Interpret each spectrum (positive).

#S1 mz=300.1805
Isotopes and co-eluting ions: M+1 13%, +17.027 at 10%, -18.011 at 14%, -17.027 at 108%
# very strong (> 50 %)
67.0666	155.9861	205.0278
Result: Tentative composition C15H26NO5+. A better scan would help confirm this. Some main peaks are unassigned, so the spectrum may be mixed. Elutes at 4.8 min. Energy setting: 30.

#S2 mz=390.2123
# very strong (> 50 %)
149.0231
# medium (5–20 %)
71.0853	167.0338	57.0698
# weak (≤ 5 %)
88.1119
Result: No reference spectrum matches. No formula scored well. By mass alone: 71.0853 C5H11+, 57.0698 C4H9+. The spectrum may be mixed. Elutes at 4.7 min. Energy setting: 30.

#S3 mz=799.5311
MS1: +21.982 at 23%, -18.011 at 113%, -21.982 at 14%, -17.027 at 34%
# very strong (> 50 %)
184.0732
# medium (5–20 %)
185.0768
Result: Tentative composition C43H77NO10P+. Class: Glycerophospholipids. The selected precursor is its M+1 isotope peak. Elutes at 4.8 min. Energy setting: 30.

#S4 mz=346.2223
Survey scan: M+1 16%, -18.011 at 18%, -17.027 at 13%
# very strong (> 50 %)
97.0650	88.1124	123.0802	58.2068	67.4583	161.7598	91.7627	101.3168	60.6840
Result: Ion formula C17H32NO6+; adduct and structure open. Some main peaks are unassigned, so the spectrum may be mixed. Elutes at 4.8 min. Energy setting: 30.

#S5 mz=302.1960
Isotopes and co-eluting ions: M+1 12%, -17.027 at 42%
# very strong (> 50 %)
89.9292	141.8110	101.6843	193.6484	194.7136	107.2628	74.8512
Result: Tentative composition C15H28NO5+. A better scan would help confirm this. Some main peaks are unassigned, so the spectrum may be mixed. Elutes at 4.7 min. Energy setting: 30.

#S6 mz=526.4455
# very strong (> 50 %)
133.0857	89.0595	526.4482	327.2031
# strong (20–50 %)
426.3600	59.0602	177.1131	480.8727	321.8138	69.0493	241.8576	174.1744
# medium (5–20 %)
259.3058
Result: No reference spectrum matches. No formula scored well. By mass alone: 133.0857 C6H13O3+, 89.0595 C4H9O2+, 59.0602 C2H7N2+. The spectrum may be mixed. Elutes at 4.8 min. Energy setting: 30.

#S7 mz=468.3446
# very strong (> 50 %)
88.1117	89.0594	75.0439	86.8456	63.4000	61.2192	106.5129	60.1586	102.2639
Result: Tentative composition C23H51NO6P+. Some main peaks are unassigned, so the spectrum may be mixed. The spectrum may be mixed. Elutes at 4.7 min. Energy setting: 30.

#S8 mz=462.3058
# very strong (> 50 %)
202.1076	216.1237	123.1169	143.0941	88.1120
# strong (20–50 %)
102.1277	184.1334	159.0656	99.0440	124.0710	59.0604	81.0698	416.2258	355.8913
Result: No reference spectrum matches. No formula scored well. By mass alone: 123.1169 C9H15+, 102.1277 C6H16N+, 88.1120 C5H14N+. The spectrum may be mixed. Elutes at 4.8 min. Energy setting: 30.

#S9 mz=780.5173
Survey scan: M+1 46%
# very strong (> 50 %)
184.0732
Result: Tentative composition C43H75NO9P+. Class: Glycerophospholipids. Elutes at 4.8 min. Energy setting: 30.

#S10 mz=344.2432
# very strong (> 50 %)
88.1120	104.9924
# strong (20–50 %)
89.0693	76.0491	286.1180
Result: Tentative composition C18H34NO5+. A better scan would help confirm this. The spectrum may be mixed. Elutes at 4.8 min. Energy setting: 30.

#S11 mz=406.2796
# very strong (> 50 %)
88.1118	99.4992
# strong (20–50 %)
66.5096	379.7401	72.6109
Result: Tentative composition C20H40NO7+. A better scan would help confirm this. Some main peaks are unassigned, so the spectrum may be mixed. The spectrum may be mixed. Elutes at 4.8 min. Energy setting: 30.

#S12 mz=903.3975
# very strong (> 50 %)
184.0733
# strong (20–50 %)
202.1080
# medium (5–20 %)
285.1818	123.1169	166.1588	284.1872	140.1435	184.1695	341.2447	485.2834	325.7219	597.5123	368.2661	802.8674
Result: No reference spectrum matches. No formula scored well. By mass alone: 166.1588 C11H20N+, 140.1435 C9H18N+, 123.1169 C9H15+. The spectrum may be mixed. Elutes at 4.8 min. Energy setting: 30.

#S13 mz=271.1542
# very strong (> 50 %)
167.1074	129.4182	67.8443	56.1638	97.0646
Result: Tentative composition C14H23O5+. This ion alone may not settle the call. Some main peaks are unassigned, so the spectrum may be mixed. The spectrum may be mixed. Elutes at 4.7 min. Energy setting: 30.

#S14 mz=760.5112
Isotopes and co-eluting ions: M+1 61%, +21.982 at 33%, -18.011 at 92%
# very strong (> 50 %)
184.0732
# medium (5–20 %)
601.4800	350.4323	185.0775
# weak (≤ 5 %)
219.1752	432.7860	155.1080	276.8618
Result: A weak lead: PS 34:2, C40H74NO10P, [M+H]+. Elutes at 4.7 min. Energy setting: 30.

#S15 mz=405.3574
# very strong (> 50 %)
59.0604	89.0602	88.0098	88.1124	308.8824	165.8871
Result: Tentative composition C23H49O5+. This ion alone may not settle the call. Some main peaks are unassigned, so the spectrum may be mixed. The spectrum may be mixed. Elutes at 4.7 min. Energy setting: 30.

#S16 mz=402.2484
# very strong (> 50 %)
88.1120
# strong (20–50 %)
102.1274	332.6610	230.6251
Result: Tentative composition C20H36NO7+. This ion alone may not settle the call. The spectrum may be mixed. Elutes at 4.8 min. Energy setting: 30.

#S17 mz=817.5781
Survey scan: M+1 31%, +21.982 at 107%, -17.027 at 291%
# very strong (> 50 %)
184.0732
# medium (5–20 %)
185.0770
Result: A weak lead: PC 36:3;O2, C44H82NO10P, [M+H]+. The selected precursor is its M+1 isotope peak. Elutes at 4.8 min. Energy setting: 30.

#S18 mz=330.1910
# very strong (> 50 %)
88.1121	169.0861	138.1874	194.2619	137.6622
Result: Tentative composition C16H28NO6+. The spectrum may be mixed. Elutes at 4.8 min. Energy setting: 30.

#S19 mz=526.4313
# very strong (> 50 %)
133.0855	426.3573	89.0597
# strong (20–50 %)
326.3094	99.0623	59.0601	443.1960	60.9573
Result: Ion formula C27H60NO8+; adduct and structure open. A better scan would help confirm this. The spectrum may be mixed. Elutes at 4.7 min. Energy setting: 30.

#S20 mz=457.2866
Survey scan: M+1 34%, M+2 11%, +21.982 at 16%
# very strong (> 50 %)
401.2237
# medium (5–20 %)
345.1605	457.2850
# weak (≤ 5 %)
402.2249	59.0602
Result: Tentative composition C28H42O3P+. This ion alone may not settle the call. Elutes at 4.8 min. Energy setting: 30.

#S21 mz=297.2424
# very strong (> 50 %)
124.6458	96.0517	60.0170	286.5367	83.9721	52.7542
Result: Tentative composition C18H33O3+. Possibly formed in the source. Some main peaks are unassigned, so the spectrum may be mixed. The spectrum may be mixed. Elutes at 4.8 min. Energy setting: 30.

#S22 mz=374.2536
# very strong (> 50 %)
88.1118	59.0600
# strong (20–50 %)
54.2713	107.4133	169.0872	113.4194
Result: Tentative composition C19H36NO6+. A better scan would help confirm this. Some main peaks are unassigned, so the spectrum may be mixed. The spectrum may be mixed. Elutes at 4.7 min. Energy setting: 30.

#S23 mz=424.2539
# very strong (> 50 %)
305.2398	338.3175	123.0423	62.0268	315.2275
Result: Tentative composition C19H38NO9+. This ion alone may not settle the call. Some main peaks are unassigned, so the spectrum may be mixed. The spectrum may be mixed. Elutes at 4.8 min. Energy setting: 30.

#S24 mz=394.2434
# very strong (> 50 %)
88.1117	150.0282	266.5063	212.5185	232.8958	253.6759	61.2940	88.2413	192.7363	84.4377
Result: Tentative composition C18H36NO8+. This ion alone may not settle the call. Some main peaks are unassigned, so the spectrum may be mixed. The spectrum may be mixed. Elutes at 4.8 min. Energy setting: 30.

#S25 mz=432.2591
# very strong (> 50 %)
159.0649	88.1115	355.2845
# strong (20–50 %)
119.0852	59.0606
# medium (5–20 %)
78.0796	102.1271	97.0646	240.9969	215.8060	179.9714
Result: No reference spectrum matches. No formula scored well. By mass alone: 159.0649 C7H11O4+, 119.0852 C9H11+, 88.1115 C5H14N+. The spectrum may be mixed. Elutes at 4.8 min. Energy setting: 30.

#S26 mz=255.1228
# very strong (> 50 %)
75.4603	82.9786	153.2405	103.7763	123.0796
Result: Tentative composition C13H19O5+. This ion alone may not settle the call. Some main peaks are unassigned, so the spectrum may be mixed. The spectrum may be mixed. Elutes at 4.7 min. Energy setting: 30.

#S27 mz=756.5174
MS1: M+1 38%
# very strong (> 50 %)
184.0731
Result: A weak lead: PS 35:2, C41H76NO10P, [M+H-H2O]+. Elutes at 4.8 min. Energy setting: 30.

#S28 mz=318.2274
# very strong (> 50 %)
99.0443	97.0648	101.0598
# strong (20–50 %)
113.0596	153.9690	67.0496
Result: Tentative composition C16H32NO5+. A better scan would help confirm this. The spectrum may be mixed. Elutes at 4.7 min. Energy setting: 30.

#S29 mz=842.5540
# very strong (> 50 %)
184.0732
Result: Tentative composition C45H81NO11P+. The spectrum may be mixed. Elutes at 4.8 min. Energy setting: 30.

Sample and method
Organism or sample type: Caenorhabditis elegans
Acquired on: Thermo Orbitrap ID-X Tribrid
Medium: NGM plates with OP50, 51 mM NaCl
Material: whole worms (day 1 adults)
Method: positive mode lipidomics, C18
Time: day 1 adult
Genotype: osm-8(dr170) mutant
Sample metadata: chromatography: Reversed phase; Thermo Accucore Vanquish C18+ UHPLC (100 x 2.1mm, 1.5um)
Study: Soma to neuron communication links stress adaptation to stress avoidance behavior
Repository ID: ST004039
